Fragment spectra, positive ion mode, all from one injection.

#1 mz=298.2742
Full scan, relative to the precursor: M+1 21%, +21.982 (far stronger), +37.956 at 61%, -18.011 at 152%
- (57.071 : 488) = C4H9+
- (69.070 : 470) = C5H9+
- (71.086 : 417) = C5H11+
- (81.070 : 519) = C6H9+
- (83.086 : 441) = C6H11+
- (95.086 : 413) = C7H11+
- (213.883 : 591)
- (282.279 : 999)
- (284.031 : 391)
- (298.275 : 587) = precursor
Interpretation: The ion is C18H36NO2+. (p = 1.00). RT 8.0 min. Collision energy 40.

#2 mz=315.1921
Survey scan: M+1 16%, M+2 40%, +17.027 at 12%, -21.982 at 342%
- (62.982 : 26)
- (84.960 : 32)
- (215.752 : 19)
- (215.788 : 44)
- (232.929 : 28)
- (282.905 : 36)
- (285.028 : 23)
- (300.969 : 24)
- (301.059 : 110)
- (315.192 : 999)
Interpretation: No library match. No confident formula. RT 8.0 min. Collision energy 40.

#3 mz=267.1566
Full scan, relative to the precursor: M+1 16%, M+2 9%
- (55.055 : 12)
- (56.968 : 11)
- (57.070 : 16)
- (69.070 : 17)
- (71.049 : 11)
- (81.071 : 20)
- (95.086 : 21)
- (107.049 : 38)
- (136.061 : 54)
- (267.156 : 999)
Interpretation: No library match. No confident formula. Fragments with one fitting formula: 95.086 C7H11+, 81.071 C6H9+, 71.049 C4H7O+, 69.070 C5H9+, 57.070 C4H9+, 55.055 C4H7+. RT 8.0 min. Collision energy 40.

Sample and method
Organism: Triticum aestivum
Mass spectrometer: Thermo Q Exactive HF-X Orbitrap
Material: grain
Strain: Zhoumai 22
Extract: 80% methanol
Method: positive polarity, C18
Sample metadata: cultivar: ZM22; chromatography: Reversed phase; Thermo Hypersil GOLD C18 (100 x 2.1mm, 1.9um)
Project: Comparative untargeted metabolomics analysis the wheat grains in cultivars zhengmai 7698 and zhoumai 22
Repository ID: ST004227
